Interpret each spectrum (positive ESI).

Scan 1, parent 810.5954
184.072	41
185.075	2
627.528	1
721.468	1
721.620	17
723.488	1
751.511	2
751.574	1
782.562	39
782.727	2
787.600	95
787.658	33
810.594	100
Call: Composition C46H85NO8P+; not identified further. Retention 9.5 min.

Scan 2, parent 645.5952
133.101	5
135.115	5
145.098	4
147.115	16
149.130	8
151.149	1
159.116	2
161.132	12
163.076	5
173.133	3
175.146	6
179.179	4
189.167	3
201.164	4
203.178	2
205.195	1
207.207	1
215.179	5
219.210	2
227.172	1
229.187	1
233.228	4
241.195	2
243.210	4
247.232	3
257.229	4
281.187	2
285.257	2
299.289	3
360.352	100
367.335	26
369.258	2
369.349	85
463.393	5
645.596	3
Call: Small ions: 161.132 C12H17+, 133.101 C10H13+. Retention 9.3 min.

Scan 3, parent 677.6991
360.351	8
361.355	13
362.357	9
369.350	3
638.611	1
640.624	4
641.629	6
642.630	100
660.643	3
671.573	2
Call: Likely inorganic or metal-containing ion. Estimated probability 0.80. Retention 9.3 min.

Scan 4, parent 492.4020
60.083	3
102.128	100 <C6H16N+>
149.022	62 <C8H5O3+>
150.912	1
167.031	11
171.003	1
177.051	2
189.015	2
191.068	7
209.077	4
219.090	1
237.066	1
279.104	2
279.159	9 <C16H23O4+>
301.140	8
391.283	24 <C24H39O4+>
411.949	1
413.264	91
419.234	1
475.295	3
492.401	9 <precursor>
Call: Composition C30H54NO4+; not identified further. This scan alone may not settle the call. Estimated probability 0.91. Retention 9.5 min.

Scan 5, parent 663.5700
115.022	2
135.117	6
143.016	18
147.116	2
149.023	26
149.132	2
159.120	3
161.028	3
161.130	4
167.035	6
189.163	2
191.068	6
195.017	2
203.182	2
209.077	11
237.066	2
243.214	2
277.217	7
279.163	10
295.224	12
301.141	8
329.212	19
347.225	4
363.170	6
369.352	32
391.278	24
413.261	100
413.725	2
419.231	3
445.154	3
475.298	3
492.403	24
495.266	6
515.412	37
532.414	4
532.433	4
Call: Composition C45H75O3+; not identified further. This scan alone may not settle the call. Some main peaks are unassigned, so the spectrum may be mixed. Retention 9.6 min.

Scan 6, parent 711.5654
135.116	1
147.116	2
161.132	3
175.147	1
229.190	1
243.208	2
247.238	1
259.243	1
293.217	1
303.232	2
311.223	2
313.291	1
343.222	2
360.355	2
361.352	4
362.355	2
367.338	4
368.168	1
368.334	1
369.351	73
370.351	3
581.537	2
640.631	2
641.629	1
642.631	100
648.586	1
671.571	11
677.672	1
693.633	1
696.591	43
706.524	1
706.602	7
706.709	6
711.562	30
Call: Best ion formula, uncertain: C47H76NaO3+. Some main peaks are unassigned, so the spectrum may be mixed. Retention 9.3 min.

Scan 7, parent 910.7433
337.271	1
339.287	1
569.453	1
571.466	1
575.498	2
577.516	10 <C37H69O4+>
591.495	20 <C37H67O5+>
593.450	1
595.465	2
597.484	3 <C39H65O4+>
599.501	70 <C39H67O4+>
601.515	37 <C39H69O4+>
603.532	7 <C39H71O4+>
611.465	2
613.481	4 <C39H65O5+>
615.498	1
617.510	12 <C39H69O5+>
623.500	1
801.676	2
808.580	1
813.615	4
813.676	14 <C55H89O4+ (loss of C2H11NO3)>
873.685	1
873.747	6
875.705	1
890.581	1
890.772	63
890.865	1
893.718	20 <C57H97O7+ (loss of NH3)>
910.745	100 <precursor>
Call: C57H100NO7+; most likely C57H96O7 as [M+NH4]+. No structure assigned. Estimated probability 0.85. Retention 9.6 min.

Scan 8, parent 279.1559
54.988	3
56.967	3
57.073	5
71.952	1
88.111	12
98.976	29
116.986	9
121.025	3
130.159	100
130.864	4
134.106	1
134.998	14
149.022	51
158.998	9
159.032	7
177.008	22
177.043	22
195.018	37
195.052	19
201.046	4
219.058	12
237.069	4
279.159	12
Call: Best ion formula, uncertain: C16H23O4+. Some main peaks are unassigned, so the spectrum may be mixed. Retention 9.5 min.

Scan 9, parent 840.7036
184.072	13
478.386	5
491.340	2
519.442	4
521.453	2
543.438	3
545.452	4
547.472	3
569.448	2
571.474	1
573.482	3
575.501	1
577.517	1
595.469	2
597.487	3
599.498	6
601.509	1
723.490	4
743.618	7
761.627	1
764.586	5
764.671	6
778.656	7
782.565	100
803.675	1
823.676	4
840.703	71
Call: Best ion formula, uncertain: C53H94NO6+. Some main peaks are unassigned, so the spectrum may be mixed. Retention 9.7 min.

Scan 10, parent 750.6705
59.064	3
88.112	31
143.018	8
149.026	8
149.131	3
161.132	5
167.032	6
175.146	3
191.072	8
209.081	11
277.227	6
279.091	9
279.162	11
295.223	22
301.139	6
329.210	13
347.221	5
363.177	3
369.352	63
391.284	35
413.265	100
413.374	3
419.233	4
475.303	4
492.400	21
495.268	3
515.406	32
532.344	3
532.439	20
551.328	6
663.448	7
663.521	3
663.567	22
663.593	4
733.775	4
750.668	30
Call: Small ions: 161.132 C12H17+, 88.112 C5H14N+. Retention 9.6 min.

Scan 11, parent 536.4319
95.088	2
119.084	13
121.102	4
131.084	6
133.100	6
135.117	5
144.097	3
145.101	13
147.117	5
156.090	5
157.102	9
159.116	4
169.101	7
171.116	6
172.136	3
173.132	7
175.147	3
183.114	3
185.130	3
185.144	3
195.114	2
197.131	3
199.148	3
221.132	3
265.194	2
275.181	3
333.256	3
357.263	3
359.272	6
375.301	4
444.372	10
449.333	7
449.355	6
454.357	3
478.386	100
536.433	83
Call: Small ions: 173.132 C13H17+, 171.116 C13H15+, 169.101 C13H13+, 157.102 C12H13+, 145.101 C11H13+, 135.117 C10H15+, 133.100 C10H13+. Retention 9.5 min.

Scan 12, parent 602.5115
88.113	8
131.082	3
133.100	9 <C10H13+>
135.119	3
143.081	3
145.102	13 <C11H13+>
146.151	4
147.114	3
157.097	8
159.117	3
171.115	6
173.133	3
175.148	3
183.119	7
185.131	7 <C14H17+>
195.125	6
197.131	5 <C15H17+>
199.145	3
209.131	3
211.148	5 <C16H19+>
212.118	4
223.142	3
235.145	2
269.224	3
299.054	4
346.269	3
364.173	5
390.161	4
417.046	3
444.374	16
449.340	21
467.364	3
478.387	100 <C29H52NO4+>
478.453	3
536.435	75
602.520	15
Call: Best ion formula, uncertain: C38H68NO4+. Estimated probability 0.58. Retention 9.5 min.

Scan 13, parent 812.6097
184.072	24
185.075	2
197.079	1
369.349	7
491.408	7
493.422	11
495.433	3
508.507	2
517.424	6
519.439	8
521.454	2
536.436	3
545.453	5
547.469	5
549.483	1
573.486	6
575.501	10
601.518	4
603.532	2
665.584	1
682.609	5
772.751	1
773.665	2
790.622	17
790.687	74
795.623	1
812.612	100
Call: Best ion formula, uncertain: C46H87NO8P+. This scan alone may not settle the call. Retention 9.7 min.

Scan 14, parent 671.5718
133.099	2
135.116	5 <C10H15+>
147.116	8 <C11H15+>
149.131	3
159.115	2
161.132	9 <C12H17+>
163.075	2
163.149	1
165.163	1
175.147	4 <C13H19+>
177.161	1
183.207	1
189.161	2
193.199	1
203.179	2
205.195	2
215.179	2
217.192	2
229.195	2
233.225	1
243.211	4
247.246	2
255.212	1
257.225	2
261.256	1
287.272	2
303.232	5 <C20H31O2+>
360.350	54
367.336	17 <C27H43+>
368.197	3
369.350	100 <C27H45+>
463.383	2
645.488	2
645.595	4
645.646	1
671.571	37 <precursor>
Call: Likely the lipid CE 20:5 (C47H74O2, [M+H]+). Estimated probability 0.72. Retention 9.3 min.

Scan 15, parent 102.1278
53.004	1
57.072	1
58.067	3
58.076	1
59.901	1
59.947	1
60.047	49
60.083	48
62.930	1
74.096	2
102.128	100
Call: Best ion formula, uncertain: C6H16N+. Retention 9.5 min.

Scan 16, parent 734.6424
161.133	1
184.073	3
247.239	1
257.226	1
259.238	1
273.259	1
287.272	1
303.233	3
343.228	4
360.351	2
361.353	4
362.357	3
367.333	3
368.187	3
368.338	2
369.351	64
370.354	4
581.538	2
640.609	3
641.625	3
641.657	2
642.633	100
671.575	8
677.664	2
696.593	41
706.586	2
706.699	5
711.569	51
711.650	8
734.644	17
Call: Best ion formula, uncertain: C49H84NO3+. This scan alone may not settle the call. Retention 9.3 min.

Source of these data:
Species: Homo sapiens
Study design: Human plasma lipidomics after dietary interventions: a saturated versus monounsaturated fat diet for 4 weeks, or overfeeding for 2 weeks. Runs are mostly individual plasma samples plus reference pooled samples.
Material: plasma
Title: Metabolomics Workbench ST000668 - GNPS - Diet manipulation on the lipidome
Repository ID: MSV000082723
